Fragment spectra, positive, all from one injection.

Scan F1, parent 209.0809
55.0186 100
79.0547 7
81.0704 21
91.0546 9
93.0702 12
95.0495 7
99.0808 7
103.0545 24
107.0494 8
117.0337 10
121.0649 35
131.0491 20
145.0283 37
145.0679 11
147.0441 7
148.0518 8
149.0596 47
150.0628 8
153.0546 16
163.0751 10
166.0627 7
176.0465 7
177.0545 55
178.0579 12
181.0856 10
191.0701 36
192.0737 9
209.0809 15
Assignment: Small ions: 153.0546 C8H9O3+, 121.0649 C8H9O+, 107.0494 C7H7O+, 103.0545 C8H7+, 99.0808 C6H11O+, 95.0495 C6H7O+, 93.0702 C7H9+, 91.0546 C7H7+, 81.0704 C6H9+, 79.0547 C6H7+. Eluted at 141 s.

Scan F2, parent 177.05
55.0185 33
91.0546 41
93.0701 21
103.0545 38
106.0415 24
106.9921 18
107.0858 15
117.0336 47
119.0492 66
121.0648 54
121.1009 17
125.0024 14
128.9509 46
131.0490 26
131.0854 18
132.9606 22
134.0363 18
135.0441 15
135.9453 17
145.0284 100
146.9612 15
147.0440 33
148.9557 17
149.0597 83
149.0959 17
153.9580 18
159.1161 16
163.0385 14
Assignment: Small ions: 103.0545 C8H7+, 91.0546 C7H7+. Often a marker: 91.0546 (benzyl or tropylium); isomers are possible. Eluted at 141 s.

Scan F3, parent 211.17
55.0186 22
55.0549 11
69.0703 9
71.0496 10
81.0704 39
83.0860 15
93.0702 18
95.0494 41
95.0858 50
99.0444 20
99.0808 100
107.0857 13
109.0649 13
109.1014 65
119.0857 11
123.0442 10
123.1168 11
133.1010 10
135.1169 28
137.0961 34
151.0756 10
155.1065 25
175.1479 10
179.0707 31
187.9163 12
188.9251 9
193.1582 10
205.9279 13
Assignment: Small ions: 155.1065 C9H15O2+, 137.0961 C9H13O+, 135.1169 C10H15+, 123.1168 C9H15+, 109.1014 C8H13+, 109.0649 C7H9O+, 107.0857 C8H11+, 99.0808 C6H11O+, 99.0444 C5H7O2+, 95.0858 C7H11+, 95.0494 C6H7O+, 93.0702 C7H9+, 83.0860 C6H11+, 81.0704 C6H9+, 71.0496 C4H7O+, 69.0703 C5H9+, 55.0549 C4H7+. Eluted at 141 s.

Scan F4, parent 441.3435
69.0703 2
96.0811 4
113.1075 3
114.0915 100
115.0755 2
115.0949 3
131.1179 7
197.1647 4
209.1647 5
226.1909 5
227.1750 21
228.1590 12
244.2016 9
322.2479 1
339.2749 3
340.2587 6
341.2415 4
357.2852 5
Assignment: Small ions: 131.1179 C6H15N2O+, 114.0915 C6H12NO+. Eluted at 142 s.

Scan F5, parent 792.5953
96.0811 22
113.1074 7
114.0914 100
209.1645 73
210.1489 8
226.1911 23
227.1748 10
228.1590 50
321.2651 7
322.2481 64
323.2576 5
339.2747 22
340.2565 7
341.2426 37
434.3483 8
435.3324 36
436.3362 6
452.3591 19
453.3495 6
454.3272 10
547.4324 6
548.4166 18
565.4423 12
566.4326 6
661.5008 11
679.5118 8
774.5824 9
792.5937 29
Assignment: Small ions: 114.0914 C6H12NO+, 113.1074 C6H13N2+, 96.0811 C6H10N+. Eluted at 143 s.

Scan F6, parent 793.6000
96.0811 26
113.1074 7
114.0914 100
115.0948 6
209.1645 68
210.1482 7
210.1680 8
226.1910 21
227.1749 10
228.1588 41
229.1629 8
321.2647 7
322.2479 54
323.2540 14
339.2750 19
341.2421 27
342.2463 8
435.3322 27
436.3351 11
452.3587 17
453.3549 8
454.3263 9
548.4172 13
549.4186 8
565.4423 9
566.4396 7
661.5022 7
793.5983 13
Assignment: Small ions: 114.0914 C6H12NO+, 113.1074 C6H13N2+, 96.0811 C6H10N+. Eluted at 143 s.

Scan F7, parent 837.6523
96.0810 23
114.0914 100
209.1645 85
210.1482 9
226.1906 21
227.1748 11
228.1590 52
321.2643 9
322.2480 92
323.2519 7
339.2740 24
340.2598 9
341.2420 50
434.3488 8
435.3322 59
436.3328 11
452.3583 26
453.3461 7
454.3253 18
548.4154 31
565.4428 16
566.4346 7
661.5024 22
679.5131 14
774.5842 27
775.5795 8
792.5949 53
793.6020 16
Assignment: Small ions: 114.0914 C6H12NO+, 96.0810 C6H10N+. Eluted at 144 s.

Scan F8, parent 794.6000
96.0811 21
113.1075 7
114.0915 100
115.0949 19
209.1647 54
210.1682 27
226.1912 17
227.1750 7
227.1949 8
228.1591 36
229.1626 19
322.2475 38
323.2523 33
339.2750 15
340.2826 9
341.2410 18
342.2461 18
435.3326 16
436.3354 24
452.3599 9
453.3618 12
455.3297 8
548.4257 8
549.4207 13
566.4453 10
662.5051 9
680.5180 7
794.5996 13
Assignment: Small ions: 114.0915 C6H12NO+, 113.1075 C6H13N2+, 96.0811 C6H10N+. Eluted at 144 s.

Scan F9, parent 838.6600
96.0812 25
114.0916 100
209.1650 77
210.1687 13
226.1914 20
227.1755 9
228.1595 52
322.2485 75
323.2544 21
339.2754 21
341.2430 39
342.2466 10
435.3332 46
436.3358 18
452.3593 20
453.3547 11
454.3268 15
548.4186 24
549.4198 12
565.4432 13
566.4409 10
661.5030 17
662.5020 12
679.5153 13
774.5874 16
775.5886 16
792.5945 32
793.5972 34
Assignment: Small ions: 114.0916 C6H12NO+, 96.0812 C6H10N+. Eluted at 145 s.

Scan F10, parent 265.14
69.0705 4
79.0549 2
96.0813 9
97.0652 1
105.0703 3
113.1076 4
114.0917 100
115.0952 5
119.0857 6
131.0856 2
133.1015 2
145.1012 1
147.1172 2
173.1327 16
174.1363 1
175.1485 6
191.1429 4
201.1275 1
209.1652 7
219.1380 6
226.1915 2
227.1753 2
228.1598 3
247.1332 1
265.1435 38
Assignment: Small ions: 114.0917 C6H12NO+, 96.0813 C6H10N+. Eluted at 145 s.

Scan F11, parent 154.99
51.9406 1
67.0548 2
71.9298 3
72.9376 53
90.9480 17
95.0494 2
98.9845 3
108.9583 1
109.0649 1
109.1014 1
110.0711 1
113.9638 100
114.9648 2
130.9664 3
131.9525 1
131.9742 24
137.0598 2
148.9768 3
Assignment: Likely inorganic or metal-containing ion. Eluted at 148 s.

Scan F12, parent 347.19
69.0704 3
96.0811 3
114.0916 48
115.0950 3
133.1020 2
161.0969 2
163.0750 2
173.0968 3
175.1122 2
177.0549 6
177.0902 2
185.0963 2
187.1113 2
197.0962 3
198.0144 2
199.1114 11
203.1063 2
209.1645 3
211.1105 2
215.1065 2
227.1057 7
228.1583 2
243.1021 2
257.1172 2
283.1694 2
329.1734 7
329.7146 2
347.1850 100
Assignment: Small ions: 114.0916 C6H12NO+, 96.0811 C6H10N+, 69.0704 C5H9+. Eluted at 149 s.

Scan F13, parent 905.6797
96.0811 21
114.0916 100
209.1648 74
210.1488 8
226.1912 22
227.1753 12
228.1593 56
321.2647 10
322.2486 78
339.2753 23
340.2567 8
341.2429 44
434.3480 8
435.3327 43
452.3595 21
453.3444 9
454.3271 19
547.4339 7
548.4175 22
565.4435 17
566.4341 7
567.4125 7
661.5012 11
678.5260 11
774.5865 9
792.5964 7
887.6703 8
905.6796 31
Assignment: Small ions: 114.0916 C6H12NO+, 96.0811 C6H10N+. Eluted at 149 s.

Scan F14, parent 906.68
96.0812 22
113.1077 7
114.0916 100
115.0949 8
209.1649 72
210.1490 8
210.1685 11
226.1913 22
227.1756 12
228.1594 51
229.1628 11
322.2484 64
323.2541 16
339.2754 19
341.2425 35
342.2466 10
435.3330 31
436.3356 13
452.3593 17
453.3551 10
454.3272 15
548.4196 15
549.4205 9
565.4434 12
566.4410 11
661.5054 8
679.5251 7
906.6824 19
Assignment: Small ions: 114.0916 C6H12NO+, 113.1077 C6H13N2+, 96.0812 C6H10N+. Eluted at 150 s.

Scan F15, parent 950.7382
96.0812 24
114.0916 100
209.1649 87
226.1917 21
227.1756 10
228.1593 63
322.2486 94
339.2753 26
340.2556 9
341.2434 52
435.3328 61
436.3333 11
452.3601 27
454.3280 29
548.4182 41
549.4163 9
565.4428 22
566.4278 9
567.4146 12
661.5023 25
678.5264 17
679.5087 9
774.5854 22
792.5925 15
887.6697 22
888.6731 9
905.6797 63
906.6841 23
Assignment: Small ions: 114.0916 C6H12NO+, 96.0812 C6H10N+. Eluted at 150 s.

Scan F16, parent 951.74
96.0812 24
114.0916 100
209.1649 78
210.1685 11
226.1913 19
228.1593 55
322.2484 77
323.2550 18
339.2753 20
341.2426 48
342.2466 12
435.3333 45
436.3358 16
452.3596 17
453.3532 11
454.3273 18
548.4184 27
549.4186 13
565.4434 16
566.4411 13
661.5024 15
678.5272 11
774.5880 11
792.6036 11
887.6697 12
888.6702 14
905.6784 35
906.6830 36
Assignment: Small ions: 114.0916 C6H12NO+, 96.0812 C6H10N+. Eluted at 151 s.

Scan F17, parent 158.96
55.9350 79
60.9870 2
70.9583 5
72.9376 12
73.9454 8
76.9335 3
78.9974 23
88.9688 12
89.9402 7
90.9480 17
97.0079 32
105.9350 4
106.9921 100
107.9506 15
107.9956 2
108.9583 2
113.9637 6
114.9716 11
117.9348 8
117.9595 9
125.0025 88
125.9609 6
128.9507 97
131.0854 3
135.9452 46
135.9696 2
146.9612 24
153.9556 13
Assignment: Likely inorganic or metal-containing ion. Eluted at 153 s.

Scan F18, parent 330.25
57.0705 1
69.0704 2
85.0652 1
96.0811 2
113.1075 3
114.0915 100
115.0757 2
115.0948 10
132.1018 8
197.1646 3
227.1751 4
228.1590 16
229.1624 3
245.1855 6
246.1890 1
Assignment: Small ions: 114.0915 C6H12NO+. Eluted at 153 s.

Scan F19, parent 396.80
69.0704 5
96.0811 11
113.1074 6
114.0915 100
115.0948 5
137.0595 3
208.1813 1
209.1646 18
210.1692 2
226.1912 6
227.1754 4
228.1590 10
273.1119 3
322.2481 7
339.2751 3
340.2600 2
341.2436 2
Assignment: Small ions: 114.0915 C6H12NO+, 113.1074 C6H13N2+, 96.0811 C6H10N+, 69.0704 C5H9+. Eluted at 154 s.

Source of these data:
Source: Euphorbiaceae
Acquired on: Q-Exactive Plus
Preparation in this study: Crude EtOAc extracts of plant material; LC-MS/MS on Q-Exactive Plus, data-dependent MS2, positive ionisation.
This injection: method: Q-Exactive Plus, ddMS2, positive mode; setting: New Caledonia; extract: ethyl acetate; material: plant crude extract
Data set: New Caledonian Euphorbiaceae part2
